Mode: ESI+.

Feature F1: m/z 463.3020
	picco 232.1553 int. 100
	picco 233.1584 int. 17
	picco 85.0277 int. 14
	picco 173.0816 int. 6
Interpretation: The ion is C22H43N2O8+. Retention 6.8 min.

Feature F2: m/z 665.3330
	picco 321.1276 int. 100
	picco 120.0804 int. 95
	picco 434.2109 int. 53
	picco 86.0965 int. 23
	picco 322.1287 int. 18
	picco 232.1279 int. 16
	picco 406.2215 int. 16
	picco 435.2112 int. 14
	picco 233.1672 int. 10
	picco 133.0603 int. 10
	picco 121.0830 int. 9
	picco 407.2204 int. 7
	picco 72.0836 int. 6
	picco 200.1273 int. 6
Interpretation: Fragments with one fitting formula: 120.0804 C8H10N+, 86.0965 C5H12N+. Commonly read as 120.0804 (phenylalanine immonium), 86.0965 (leucine or isoleucine immonium), though other structures fit. No formula scored well. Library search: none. Retention 12.2 min.

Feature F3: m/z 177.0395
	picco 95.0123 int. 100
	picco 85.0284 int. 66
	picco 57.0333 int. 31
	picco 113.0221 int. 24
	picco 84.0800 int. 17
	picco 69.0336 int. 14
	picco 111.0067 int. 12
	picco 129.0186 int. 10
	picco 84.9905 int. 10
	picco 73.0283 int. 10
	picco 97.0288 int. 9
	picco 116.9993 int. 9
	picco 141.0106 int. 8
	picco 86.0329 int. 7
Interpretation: Mass differences fit CH2O2 + H2O to 113.0221. Fragments with one fitting formula: 129.0186 C5H5O4+, 97.0288 C5H5O2+, 85.0284 C4H5O2+, 73.0283 C3H5O2+, 69.0336 C4H5O+, 57.0333 C3H5O+. No formula scored well. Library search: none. Retention 1.5 min.

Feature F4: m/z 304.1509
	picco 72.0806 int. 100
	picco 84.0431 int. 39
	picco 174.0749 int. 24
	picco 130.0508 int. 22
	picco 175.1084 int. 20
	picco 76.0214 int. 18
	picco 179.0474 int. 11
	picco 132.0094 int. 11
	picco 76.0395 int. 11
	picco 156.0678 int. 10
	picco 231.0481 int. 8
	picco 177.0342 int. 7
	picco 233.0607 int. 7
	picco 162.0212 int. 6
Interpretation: Mass differences fit C5H7NO3 to 175.1084. Fragments with one fitting formula: 76.0395 C2H6NO2+, 72.0806 C4H10N+. No formula scored well. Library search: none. Retention 4.3 min.

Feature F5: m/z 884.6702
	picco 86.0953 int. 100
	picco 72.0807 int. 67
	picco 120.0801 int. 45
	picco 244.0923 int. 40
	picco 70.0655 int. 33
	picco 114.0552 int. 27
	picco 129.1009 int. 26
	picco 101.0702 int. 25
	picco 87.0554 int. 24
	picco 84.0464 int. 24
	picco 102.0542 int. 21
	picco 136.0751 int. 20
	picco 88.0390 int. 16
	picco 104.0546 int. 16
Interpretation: Fragments with one fitting formula: 120.0801 C8H10N+, 114.0552 C5H8NO2+, 88.0390 C3H6NO2+, 87.0554 C3H7N2O+, 72.0807 C4H10N+, 70.0655 C4H8N+. Commonly read as 120.0801 (phenylalanine immonium), 70.0655 (proline immonium), though other structures fit. No formula scored well. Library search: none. Retention 12.5 min.

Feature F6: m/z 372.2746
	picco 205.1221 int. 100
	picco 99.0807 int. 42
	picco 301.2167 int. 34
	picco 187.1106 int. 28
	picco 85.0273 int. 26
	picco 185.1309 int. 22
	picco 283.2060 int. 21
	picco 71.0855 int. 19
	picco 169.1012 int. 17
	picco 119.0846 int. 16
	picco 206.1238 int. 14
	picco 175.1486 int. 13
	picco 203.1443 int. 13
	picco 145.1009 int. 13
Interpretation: Fragments with one fitting formula: 169.1012 C13H13+, 145.1009 C11H13+, 99.0807 C6H11O+, 71.0855 C5H11+. Ranked ion formulas (unconfirmed): C20H38NO5+ 0.14. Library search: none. Retention 13.8 min.

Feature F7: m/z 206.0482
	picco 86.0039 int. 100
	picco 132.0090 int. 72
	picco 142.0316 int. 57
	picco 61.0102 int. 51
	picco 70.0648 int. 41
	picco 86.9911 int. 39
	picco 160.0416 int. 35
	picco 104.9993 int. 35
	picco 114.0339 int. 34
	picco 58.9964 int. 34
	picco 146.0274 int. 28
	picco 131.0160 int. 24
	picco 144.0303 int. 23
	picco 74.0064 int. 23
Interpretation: Ion C7H12NO4S+, likely [M+H]+ of C7H11NO4S; structure open. Retention 7.1 min.

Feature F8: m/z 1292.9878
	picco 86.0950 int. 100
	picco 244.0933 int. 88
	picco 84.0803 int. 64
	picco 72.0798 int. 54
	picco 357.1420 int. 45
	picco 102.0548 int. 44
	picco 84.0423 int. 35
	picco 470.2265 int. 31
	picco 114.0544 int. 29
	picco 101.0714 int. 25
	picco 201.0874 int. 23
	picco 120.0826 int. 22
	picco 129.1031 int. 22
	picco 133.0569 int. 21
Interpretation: Fragments with one fitting formula: 114.0544 C5H8NO2+, 102.0548 C4H8NO2+, 101.0714 C4H9N2O+, 84.0803 C5H10N+. Commonly read as 84.0803 (lysine or pipecolate immonium), though other structures fit. No formula scored well. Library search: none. Retention 12.5 min.

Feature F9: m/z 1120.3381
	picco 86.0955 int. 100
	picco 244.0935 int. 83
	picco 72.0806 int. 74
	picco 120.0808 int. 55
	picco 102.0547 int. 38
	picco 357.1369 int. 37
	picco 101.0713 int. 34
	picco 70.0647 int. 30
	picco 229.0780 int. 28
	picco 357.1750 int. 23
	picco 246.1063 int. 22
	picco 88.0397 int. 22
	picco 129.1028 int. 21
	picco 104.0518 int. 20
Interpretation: Fragments with one fitting formula: 129.1028 C6H13N2O+, 120.0808 C8H10N+, 102.0547 C4H8NO2+, 101.0713 C4H9N2O+, 88.0397 C3H6NO2+, 72.0806 C4H10N+, 70.0647 C4H8N+. Commonly read as 120.0808 (phenylalanine immonium), 70.0647 (proline immonium), though other structures fit. No formula scored well. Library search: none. Retention 12.7 min.

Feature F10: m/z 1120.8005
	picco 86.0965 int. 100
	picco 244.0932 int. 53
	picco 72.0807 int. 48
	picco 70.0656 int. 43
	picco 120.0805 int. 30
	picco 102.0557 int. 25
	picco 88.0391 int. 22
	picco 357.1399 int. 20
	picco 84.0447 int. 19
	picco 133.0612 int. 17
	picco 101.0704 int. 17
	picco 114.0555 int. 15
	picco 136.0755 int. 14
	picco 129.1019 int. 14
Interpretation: Fragments with one fitting formula: 136.0755 C8H10NO+, 129.1019 C6H13N2O+, 120.0805 C8H10N+, 114.0555 C5H8NO2+, 101.0704 C4H9N2O+, 88.0391 C3H6NO2+, 86.0965 C5H12N+, 84.0447 C4H6NO+, 72.0807 C4H10N+, 70.0656 C4H8N+. Commonly read as 120.0805 (phenylalanine immonium), 86.0965 (leucine or isoleucine immonium), 84.0447 (glutamate or glutamine fragment), though other structures fit. No formula scored well. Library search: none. Retention 12.5 min.

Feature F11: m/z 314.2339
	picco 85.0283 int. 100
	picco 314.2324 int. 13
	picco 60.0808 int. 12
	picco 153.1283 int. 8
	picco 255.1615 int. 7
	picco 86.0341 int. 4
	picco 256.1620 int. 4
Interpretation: Ranked ion formulas (unconfirmed): C17H32NO4+ 0.62. Assuming C17H32NO4+: fragments: 85.0283 C4H5O2+, 60.0808 C3H10N+. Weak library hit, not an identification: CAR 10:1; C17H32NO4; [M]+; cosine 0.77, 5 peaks. Retention 12.7 min.

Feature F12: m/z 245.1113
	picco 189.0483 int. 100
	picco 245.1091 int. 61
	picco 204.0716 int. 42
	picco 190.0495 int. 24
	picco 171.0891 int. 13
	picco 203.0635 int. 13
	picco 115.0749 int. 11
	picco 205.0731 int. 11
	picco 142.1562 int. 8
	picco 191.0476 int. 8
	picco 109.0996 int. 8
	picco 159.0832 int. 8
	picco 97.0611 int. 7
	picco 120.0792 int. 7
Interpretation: Mass differences fit C3H6 to 203.0635, C4H8 to 189.0483. Ranked ion formulas (unconfirmed): C14H17N2S+ 0.26. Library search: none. Retention 13.8 min.

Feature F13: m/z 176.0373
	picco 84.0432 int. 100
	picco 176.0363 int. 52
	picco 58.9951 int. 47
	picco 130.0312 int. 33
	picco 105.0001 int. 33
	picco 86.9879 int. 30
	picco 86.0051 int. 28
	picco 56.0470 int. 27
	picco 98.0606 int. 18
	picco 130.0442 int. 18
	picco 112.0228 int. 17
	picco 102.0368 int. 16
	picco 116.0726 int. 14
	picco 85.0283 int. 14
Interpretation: The ion is C6H10NO3S+. This scan alone may not settle the call. Retention 3.0 min.

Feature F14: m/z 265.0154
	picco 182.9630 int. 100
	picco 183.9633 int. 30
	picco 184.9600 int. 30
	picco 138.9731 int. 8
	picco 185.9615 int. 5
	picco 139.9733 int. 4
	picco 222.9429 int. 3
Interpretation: Reads as inorganic or metal-containing ion. Retention 1.1 min.

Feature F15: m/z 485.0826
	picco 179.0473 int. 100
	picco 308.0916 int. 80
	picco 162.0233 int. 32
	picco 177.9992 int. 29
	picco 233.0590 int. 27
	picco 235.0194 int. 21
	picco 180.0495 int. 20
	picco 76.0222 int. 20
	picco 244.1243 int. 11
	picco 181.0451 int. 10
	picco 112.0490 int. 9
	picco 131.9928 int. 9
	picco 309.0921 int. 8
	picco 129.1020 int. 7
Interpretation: Fragments with one fitting formula: 129.1020 C6H13N2O+. No formula scored well. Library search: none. Retention 6.0 min.

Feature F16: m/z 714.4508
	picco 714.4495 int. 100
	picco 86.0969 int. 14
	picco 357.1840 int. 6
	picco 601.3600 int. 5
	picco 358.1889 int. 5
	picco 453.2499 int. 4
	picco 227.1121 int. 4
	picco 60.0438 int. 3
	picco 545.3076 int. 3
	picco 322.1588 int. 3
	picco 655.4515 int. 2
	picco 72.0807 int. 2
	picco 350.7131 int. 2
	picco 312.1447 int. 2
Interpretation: Fragments with one fitting formula: 86.0969 C5H12N+, 72.0807 C4H10N+, 60.0438 C2H6NO+. Commonly read as 86.0969 (leucine or isoleucine immonium), though other structures fit. No formula scored well. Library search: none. Retention 10.7 min.

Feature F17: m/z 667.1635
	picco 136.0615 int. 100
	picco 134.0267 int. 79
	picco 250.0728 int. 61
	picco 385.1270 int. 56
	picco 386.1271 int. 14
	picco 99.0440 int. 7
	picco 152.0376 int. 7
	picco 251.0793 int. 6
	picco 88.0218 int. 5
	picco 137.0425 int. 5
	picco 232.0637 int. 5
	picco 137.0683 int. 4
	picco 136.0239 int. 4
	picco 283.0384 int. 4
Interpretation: Fragments with one fitting formula: 136.0615 C5H6N5+, 99.0440 C5H7O2+. Commonly read as 136.0615 (protonated adenine), though other structures fit. No formula scored well. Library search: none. Retention 3.3 min.

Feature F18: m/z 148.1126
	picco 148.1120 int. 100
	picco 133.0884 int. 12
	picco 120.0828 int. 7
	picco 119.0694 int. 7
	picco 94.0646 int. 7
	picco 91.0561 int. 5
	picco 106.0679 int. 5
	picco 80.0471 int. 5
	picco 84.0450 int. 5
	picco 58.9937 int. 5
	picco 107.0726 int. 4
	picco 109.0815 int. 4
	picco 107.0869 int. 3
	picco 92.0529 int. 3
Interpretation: Ion C10H14N+, likely [M+H]+ of C10H13N; structure open. Retention 6.9 min.

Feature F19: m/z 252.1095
	picco 136.0618 int. 100 C5H6N5+
	picco 137.0602 int. 14
	picco 117.0530 int. 14
	picco 104.1084 int. 7
	picco 71.0507 int. 5
	picco 69.0675 int. 4
	picco 73.0282 int. 3
Interpretation: Tentatively Deoxyadenosine, Nc1ncnc2c1ncn2C1CC(O)C(CO)O1 (C10H13N5O3, [M+H]+). Retention 4.6 min.
Candidates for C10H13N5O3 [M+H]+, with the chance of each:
  0.54 Deoxyadenosine, Nc1ncnc2c1ncn2C1CC(O)C(CO)O1
  0.05 5'-deoxyadenosine, CC1OC(n2cnc3c(N)ncnc32)C(O)C1O
  0.41 other

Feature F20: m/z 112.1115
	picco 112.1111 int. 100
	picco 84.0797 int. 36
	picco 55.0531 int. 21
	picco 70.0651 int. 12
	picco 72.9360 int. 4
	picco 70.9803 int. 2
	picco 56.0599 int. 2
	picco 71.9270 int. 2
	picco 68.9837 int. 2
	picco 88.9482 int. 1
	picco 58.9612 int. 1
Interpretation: Mass differences fit C2H4 to 84.0797, C3H6 to 70.0651. Fragments with one fitting formula: 70.0651 C4H8N+. Commonly read as 70.0651 (proline immonium), though other structures fit. No formula scored well. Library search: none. Retention 1.0 min.

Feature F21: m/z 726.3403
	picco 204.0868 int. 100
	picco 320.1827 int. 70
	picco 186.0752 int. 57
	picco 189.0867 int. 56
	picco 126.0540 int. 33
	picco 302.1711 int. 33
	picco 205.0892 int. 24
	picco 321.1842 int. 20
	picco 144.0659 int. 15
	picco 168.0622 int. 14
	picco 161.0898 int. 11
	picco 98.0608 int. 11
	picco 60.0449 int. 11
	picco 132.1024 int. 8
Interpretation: Fragments with one fitting formula: 144.0659 C6H10NO3+, 132.1024 C6H14NO2+, 60.0449 C2H6NO+. No formula scored well. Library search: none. Retention 6.8 min.

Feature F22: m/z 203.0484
	picco 100.0208 int. 100 C4H6NS+
	picco 116.0148 int. 61
	picco 109.0271 int. 23
	picco 162.0212 int. 21 C5H8NO3S+
	picco 126.0530 int. 16
	picco 86.9892 int. 16 C3H3OS+
	picco 144.0669 int. 15
	picco 86.0935 int. 12
	picco 60.0435 int. 11 C2H6NO+
	picco 80.0501 int. 11 C5H6N+
	picco 157.0431 int. 11 C6H9N2OS+
	picco 144.0151 int. 10
	picco 203.0455 int. 10
	picco 84.0424 int. 10
Interpretation: Tentative composition C7H11N2O3S+. This spectrum alone may not be enough to confirm it. Retention 6.2 min.
Candidates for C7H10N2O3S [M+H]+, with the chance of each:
  0.14 CC1=NC(C(=O)NCC(=O)O)CS1 (in silico)
  0.86 other

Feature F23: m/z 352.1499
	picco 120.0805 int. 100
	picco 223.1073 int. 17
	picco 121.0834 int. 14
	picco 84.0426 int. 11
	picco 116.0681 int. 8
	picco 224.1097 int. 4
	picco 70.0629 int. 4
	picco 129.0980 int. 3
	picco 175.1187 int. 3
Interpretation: Mass differences fit C5H7NO3 to 223.1073. Fragments with one fitting formula: 120.0805 C8H10N+. Commonly read as 120.0805 (phenylalanine immonium), though other structures fit. No formula scored well. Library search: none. Retention 7.6 min.

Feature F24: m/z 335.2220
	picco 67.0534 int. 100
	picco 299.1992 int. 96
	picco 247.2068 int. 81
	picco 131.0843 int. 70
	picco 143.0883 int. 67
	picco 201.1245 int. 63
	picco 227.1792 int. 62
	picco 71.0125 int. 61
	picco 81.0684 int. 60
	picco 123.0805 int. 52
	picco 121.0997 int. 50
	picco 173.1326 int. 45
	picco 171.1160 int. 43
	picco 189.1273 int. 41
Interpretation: Mass differences fit 2 H2O to 299.1992. Fragments with one fitting formula: 173.1326 C13H17+, 171.1160 C13H15+, 123.0805 C8H11O+, 71.0125 C3H3O2+. No formula scored well. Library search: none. Retention 13.4 min.

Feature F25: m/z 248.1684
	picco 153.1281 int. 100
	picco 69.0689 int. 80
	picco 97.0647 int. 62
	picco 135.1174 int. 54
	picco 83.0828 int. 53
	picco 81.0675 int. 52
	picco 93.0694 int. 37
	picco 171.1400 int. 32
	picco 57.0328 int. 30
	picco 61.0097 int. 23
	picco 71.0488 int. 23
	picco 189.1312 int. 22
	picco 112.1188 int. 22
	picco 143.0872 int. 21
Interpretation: Fragments with one fitting formula: 57.0328 C3H5O+. No formula scored well. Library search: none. Retention 12.3 min.

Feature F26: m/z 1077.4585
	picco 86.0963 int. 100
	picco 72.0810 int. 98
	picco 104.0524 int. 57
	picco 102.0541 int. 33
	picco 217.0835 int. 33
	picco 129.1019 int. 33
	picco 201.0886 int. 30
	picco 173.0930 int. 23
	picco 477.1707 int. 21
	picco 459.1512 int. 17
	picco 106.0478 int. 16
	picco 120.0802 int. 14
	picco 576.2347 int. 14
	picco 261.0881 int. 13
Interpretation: Fragments with one fitting formula: 129.1019 C6H13N2O+, 120.0802 C8H10N+, 86.0963 C5H12N+, 72.0810 C4H10N+. Commonly read as 86.0963 (leucine or isoleucine immonium), though other structures fit. No formula scored well. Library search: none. Retention 11.3 min.

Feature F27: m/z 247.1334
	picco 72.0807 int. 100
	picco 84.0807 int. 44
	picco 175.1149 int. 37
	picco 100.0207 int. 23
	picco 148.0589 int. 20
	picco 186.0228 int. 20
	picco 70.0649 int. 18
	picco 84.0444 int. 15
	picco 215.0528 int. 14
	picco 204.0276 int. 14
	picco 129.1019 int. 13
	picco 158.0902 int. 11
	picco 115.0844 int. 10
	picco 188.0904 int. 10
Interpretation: Fragments with one fitting formula: 129.1019 C6H13N2O+, 84.0807 C5H10N+, 84.0444 C4H6NO+, 72.0807 C4H10N+, 70.0649 C4H8N+. Commonly read as 84.0807 (lysine or pipecolate immonium), 70.0649 (proline immonium), though other structures fit. No formula scored well. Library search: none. Retention 2.1 min.

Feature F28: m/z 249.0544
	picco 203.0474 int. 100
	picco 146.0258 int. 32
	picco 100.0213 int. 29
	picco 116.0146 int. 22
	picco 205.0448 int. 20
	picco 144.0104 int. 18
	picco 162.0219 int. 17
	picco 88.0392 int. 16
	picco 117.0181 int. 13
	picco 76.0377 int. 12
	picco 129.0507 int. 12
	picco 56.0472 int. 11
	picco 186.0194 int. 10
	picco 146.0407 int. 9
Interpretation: Mass differences fit CH2O2 to 203.0474. Fragments with one fitting formula: 117.0181 C4H5O4+, 88.0392 C3H6NO2+. No formula scored well. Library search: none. Retention 3.6 min.

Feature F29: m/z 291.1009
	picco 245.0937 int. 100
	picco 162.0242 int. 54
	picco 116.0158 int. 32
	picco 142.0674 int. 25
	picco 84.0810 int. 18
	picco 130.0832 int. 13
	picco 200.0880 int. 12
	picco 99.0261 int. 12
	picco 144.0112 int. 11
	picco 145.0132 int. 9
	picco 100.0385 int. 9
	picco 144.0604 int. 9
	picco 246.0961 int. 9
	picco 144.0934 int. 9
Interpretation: Ion C11H19N2O5S+, likely [M+H]+ of C11H18N2O5S; structure open. Retention 9.3 min.

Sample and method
Mass spectrometer: 6545 Q-TOF LC/MS
Run type: pooled QC
Title: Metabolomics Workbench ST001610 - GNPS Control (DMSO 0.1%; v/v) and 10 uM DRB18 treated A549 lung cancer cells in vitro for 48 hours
